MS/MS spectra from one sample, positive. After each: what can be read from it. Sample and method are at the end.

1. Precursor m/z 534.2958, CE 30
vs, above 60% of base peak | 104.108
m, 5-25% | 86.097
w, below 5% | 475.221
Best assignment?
Assigned ions: 104.108 C5H14NO+, 86.097 C5H12N+. Likely the lipid LPC 16:0 (C24H50NO7P, [M+K]+). Estimated probability 0.82. Retention time: 489 s.

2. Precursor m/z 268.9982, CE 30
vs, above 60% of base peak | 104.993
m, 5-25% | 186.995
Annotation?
Reads as salt cluster ion (C6H9O6Na4+). A better scan would help confirm this. Estimated probability 0.95. Retention time: 489 s.

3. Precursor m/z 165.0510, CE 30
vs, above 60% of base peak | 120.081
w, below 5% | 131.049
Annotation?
Reads as magnesium adduct ion (MgC6H9N2O2+). A better scan would help confirm this. Estimated probability 0.92. Retention time: 492 s.

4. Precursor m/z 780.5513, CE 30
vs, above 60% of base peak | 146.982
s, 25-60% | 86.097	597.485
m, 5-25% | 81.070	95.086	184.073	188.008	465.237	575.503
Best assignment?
Peaks explained: 465.237 C23H39NaO6P+, 188.008 C4H8NNaO4P+, 146.982 C2H5NaO4P+, 95.086 C7H11+, 86.097 C5H12N+, 81.070 C6H9+. C42H80NNaO8P+; most likely C42H80NO8P as [M+Na]+. No structure assigned. Class: Glycerophospholipids. Estimated probability 0.82. Retention time: 493 s.

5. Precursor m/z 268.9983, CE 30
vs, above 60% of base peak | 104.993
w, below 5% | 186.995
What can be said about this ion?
Reads as salt cluster ion (C6H9O6Na4+). A better scan would help confirm this. Estimated probability 0.95. Retention time: 493 s.

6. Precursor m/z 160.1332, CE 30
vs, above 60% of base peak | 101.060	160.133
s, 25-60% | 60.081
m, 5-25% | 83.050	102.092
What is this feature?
Mass differences fit C3H9N to 101.060. Fragment formulas: 102.092 C5H12NO+, 101.060 C5H9O2+, 60.081 C3H10N+. [M]+ of C8H18NO2; best candidate, uncertain: (2-hydroxy-4-oxopentyl)-trimethylazanium, CC(=O)CC(O)C[N+](C)(C)C. Estimated probability 0.62. Retention time: 496 s.
Ranked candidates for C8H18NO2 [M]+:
(2-hydroxy-4-oxopentyl)-trimethylazanium, CC(=O)CC(O)C[N+](C)(C)C (62%)
something else (38%)

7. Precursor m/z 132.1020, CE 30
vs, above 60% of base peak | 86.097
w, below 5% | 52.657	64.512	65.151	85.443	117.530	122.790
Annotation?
Mass differences fit CH2O2 to 86.097. C6H14NO2+; most likely C6H13NO2 as [M+H]+. No structure assigned. Class: Carboxylic acids and derivatives. A better scan would help confirm this. Estimated probability 0.72. Retention time: 496 s.
Ranked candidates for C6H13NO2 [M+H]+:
Isoleucine, CCC(C)C(N)C(=O)O (25%)
Leucine, CC(C)CC(N)C(=O)O (6%)
Norleucine, CCCCC(N)C(=O)O (3%)
something else (66%)

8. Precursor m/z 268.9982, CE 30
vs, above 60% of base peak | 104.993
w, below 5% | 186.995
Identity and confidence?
Reads as salt cluster ion (C6H9O6Na4+). A better scan would help confirm this. Estimated probability 0.95. Retention time: 497 s.

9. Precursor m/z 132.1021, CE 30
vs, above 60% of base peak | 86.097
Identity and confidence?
Mass differences fit CH2O2 to 86.097. C6H14NO2+; most likely C6H13NO2 as [M+H]+. No structure assigned. Class: Carboxylic acids and derivatives. A better scan would help confirm this. Estimated probability 0.72. Retention time: 500 s.
Ranked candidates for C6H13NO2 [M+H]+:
Isoleucine, CCC(C)C(N)C(=O)O (25%)
Leucine, CC(C)CC(N)C(=O)O (4%)
something else (71%)

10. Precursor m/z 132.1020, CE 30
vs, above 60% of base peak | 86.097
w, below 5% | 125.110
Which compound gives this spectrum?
Mass differences fit CH2O2 to 86.097. C6H14NO2+; most likely C6H13NO2 as [M+H]+. No structure assigned. Class: Carboxylic acids and derivatives. Estimated probability 0.77. Retention time: 503 s.
Ranked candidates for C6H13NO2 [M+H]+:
Isoleucine, CCC(C)C(N)C(=O)O (27%)
Leucine, CC(C)CC(N)C(=O)O (7%)
Norleucine, CCCCC(N)C(=O)O (3%)
something else (63%)

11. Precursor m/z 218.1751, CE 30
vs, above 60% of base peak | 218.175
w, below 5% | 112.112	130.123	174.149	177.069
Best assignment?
Composition C11H24NO3+; not identified further. Estimated probability 0.96. Retention time: 503 s.

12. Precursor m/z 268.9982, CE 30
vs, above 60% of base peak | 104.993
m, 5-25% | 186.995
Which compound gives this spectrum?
Reads as salt cluster ion (C6H9O6Na4+). A better scan would help confirm this. Estimated probability 0.95. Retention time: 503 s.

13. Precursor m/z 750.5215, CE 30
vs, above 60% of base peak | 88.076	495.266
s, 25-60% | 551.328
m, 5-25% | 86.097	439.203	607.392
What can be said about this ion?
Small ions: 88.076 C4H10NO+, 86.097 C5H12N+. Ranked ion formulas (unconfirmed): C46H73NO5P+ 0.29. Retention time: 505 s.

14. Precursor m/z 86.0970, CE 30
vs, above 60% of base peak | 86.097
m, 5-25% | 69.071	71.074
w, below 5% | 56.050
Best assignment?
Mass differences fit NH3 to 69.071. Assigned ions: 69.071 C5H9+, 56.050 C3H6N+. Best ion formula, uncertain: C5H12N+. Estimated probability 0.84. Retention time: 505 s.
Ranked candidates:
n,n,n-trimethylethenaminium, C=C[N+](C)(C)C as [M]+ (17%)
diethyl(methanidylidene)azanium, [CH-]=[N+](CC)CC as [M+H]+ (7%)
N-ethenyl-N-methylethanamine, C=CN(C)CC as [M+H]+ (3%)
something else (73%)

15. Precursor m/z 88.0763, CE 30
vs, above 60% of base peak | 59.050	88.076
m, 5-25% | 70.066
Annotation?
Mass differences fit H2O to 70.066. Assigned ions: 70.066 C4H8N+, 59.050 C3H7O+. Best ion formula, uncertain: C4H10NO+. Estimated probability 0.85. Retention time: 505 s.

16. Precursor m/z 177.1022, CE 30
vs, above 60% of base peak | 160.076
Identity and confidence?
Mass differences fit NH3 to 160.076. C10H13N2O+; most likely C10H12N2O as [M+H]+. No structure assigned. Estimated probability 0.77. Retention time: 505 s.

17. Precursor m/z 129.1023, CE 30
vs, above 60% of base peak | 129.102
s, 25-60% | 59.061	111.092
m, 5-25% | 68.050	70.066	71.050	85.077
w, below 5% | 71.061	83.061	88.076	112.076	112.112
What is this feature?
Mass differences fit NH3 to 112.076, H2O to 111.092. Assigned ions: 111.092 C6H11N2+, 71.050 C4H7O+, 68.050 C4H6N+, 59.061 C2H7N2+. C6H13N2O+; most likely C6H12N2O as [M+H]+. No structure assigned. Estimated probability 0.77. Retention time: 507 s.

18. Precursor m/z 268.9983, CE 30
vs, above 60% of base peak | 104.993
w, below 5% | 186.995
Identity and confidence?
Reads as salt cluster ion (C6H9O6Na4+). A better scan would help confirm this. Estimated probability 0.95. Retention time: 507 s.

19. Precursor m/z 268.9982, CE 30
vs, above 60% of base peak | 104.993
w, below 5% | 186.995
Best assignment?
Reads as salt cluster ion (C6H9O6Na4+). A better scan would help confirm this. Estimated probability 0.95. Retention time: 511 s.

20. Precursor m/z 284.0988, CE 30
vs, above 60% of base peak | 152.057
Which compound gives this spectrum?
Mass differences fit C5H8O4 to 152.057. Composition C10H14N5O5+; not identified further. A better scan would help confirm this. Estimated probability 0.95. Retention time: 512 s.
Ranked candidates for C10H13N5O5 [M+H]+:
Guanosine, Nc1nc2c(ncn2C2OC(CO)C(O)C2O)c(=O)[nH]1 (29%)
Crotonoside, Nc1nc(O)nc2c1ncn2C1OC(CO)C(O)C1O (5%)
something else (66%)

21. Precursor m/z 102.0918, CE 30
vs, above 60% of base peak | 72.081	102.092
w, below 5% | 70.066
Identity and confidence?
Mass differences fit CH2O to 72.081. Best ion formula, uncertain: C5H12NO+. Estimated probability 0.86. Retention time: 515 s.

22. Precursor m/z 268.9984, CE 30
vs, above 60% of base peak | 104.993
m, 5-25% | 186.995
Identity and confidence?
Reads as salt cluster ion (C6H9O6Na4+). A better scan would help confirm this. Estimated probability 0.95. Retention time: 515 s.

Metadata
Sample origin: Mus musculus
Instrument: Thermo Q Exactive HF-X Orbitrap
Sample metadata: treatment: fasting 18 h; method: HILIC positive mode; material: Liver; extract: acetonitrile/methanol/water 4/4/2; genotype: hepatic Pptc7 knockout
Data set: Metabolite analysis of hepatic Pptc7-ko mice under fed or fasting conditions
